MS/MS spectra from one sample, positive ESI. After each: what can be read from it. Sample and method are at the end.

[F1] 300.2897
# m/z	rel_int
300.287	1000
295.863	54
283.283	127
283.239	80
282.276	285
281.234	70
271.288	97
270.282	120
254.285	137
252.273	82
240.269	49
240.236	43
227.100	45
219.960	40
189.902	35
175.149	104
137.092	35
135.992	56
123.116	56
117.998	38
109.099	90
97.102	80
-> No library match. Formula: undetermined. Neutral losses: CH2O2 to 254.285, C2H4O2 to 240.269. Elutes at 446 s.

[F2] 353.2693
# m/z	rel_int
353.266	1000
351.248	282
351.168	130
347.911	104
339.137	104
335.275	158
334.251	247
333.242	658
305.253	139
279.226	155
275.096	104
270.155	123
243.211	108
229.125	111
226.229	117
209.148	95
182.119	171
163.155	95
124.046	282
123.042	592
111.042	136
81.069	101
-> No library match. Formula: undetermined. Fragments with one fitting formula: 163.155 C6H19N4O+. Elutes at 451 s.

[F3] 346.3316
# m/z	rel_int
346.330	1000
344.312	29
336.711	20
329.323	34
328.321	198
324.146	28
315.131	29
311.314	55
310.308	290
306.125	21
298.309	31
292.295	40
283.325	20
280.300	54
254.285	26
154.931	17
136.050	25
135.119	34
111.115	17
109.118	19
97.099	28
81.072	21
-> Ion formula C20H44NO3+; adduct and structure open. Elutes at 448 s.

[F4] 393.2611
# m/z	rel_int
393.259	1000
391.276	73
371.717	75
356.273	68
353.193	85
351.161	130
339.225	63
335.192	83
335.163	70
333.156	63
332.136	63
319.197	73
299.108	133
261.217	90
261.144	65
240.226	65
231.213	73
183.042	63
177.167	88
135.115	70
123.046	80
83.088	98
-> Ion formula C21H38NaO5+; adduct and structure open. This ion alone may not settle the call. Elutes at 452 s.

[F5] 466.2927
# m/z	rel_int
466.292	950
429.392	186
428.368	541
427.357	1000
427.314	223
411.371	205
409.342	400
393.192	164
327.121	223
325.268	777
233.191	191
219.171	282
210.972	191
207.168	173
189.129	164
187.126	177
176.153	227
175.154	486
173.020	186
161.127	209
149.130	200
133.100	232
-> Ion formula probably C22H45NO7P+. Some main peaks are unassigned, so the spectrum may be mixed. Elutes at 450 s.

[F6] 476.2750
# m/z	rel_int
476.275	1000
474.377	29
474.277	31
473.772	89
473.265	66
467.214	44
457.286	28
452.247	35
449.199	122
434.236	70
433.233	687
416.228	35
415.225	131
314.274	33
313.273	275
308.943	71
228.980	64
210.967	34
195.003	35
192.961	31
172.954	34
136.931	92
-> Tentatively the lipid LPE 16:0 (C21H44NO7P, [M+Na]+). Estimated probability 0.55. Elutes at 447 s.
Peak formulas, by exact mass: 195.003 C3H9NaO6P+; 313.273 C19H37O3+; 433.233 C19H39NaO7P+ (loss of C2H5N); 476.275 C21H44NNaO7P+ precursor

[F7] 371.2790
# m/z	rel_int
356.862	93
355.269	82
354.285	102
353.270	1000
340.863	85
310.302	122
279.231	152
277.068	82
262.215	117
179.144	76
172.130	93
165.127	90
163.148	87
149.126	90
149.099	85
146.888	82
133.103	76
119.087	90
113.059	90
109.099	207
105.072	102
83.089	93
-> Ion formula C21H39O5+; adduct and structure open. Elutes at 451 s.

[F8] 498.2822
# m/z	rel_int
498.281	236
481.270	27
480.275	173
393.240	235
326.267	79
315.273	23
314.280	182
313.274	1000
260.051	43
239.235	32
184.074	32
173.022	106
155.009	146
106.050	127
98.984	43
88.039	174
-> Likely the lipid LPS 16:0 (C22H44NO9P, [M+H]+). Estimated probability 0.74. Elutes at 446 s.
Peak formulas, by exact mass: 88.039 C3H6NO2+; 98.984 H4O4P+; 106.050 C3H8NO3+; 155.009 C3H8O5P+; 313.274 C19H37O3+; 326.267 C19H36NO3+; 393.240 C19H38O6P+; 498.281 C22H45NO9P+ precursor

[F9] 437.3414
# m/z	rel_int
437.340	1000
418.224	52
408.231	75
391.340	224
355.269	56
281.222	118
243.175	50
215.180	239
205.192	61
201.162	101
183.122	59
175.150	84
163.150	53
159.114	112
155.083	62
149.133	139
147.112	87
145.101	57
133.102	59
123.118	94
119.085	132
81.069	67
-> Ion formula C30H45O2+; adduct and structure open. Elutes at 452 s.

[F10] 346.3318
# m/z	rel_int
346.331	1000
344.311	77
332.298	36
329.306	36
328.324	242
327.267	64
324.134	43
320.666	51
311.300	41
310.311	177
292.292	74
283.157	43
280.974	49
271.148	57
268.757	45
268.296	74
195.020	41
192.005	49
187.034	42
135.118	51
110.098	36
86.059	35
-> Ion formula probably C20H44NO3+. Elutes at 449 s.

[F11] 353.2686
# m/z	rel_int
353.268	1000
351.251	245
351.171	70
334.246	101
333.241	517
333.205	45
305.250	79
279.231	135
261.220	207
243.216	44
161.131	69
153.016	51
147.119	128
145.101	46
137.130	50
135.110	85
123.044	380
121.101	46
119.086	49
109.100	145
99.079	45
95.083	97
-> Ion formula C21H37O4+; adduct and structure open. Elutes at 450 s.

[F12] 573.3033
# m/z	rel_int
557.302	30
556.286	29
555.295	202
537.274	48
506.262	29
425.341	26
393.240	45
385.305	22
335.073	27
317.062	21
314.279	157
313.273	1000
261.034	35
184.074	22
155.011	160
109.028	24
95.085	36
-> Likely the lipid LPI 16:0 (C25H49O12P, [M+H]+). This scan alone may not settle the call. Estimated probability 0.83. Elutes at 447 s.
Peak formulas, by exact mass: 313.273 C19H37O3+; 393.240 C19H38O6P+

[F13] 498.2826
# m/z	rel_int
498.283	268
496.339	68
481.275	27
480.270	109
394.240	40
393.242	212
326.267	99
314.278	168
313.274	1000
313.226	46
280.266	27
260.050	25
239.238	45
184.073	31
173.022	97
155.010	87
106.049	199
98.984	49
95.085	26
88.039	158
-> Likely the lipid LPS 16:0 (C22H44NO9P, [M+H]+). Estimated probability 0.73. Elutes at 447 s.
Peak formulas, by exact mass: 88.039 C3H6NO2+; 98.984 H4O4P+; 106.049 C3H8NO3+; 155.010 C3H8O5P+; 173.022 C3H10O6P+; 313.274 C19H37O3+; 480.270 C22H43NO8P+ (loss of H2O); 498.283 C22H45NO9P+ precursor

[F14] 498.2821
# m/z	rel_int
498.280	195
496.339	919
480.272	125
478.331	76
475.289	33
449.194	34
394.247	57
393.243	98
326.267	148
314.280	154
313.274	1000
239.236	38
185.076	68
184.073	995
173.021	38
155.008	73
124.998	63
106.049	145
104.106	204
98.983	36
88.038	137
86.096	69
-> Tentatively the lipid LPS 16:0 (C22H44NO9P, [M+H]+). Estimated probability 0.68. Elutes at 448 s.
Peak formulas, by exact mass: 86.096 C5H12N+; 104.106 C5H14NO+; 106.049 C3H8NO3+; 184.073 C5H15NO4P+; 313.274 C19H37O3+; 326.267 C19H36NO3+; 480.272 C22H43NO8P+ (loss of H2O); 498.280 C22H45NO9P+ precursor

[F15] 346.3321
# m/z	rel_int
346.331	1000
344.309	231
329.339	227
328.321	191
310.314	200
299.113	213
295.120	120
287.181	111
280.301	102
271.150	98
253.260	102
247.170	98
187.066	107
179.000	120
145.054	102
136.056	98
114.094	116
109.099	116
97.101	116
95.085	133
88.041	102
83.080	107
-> Ion formula C20H44NO3+; adduct and structure open. This scan alone may not settle the call. Elutes at 451 s.

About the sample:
Sample origin: Mus musculus
Instrument: Bruker impact HD (Q-TOF)
Time: embryonic day 15.5
Study: Maternal and fetal metabolites during MIA (mosue) E15.5
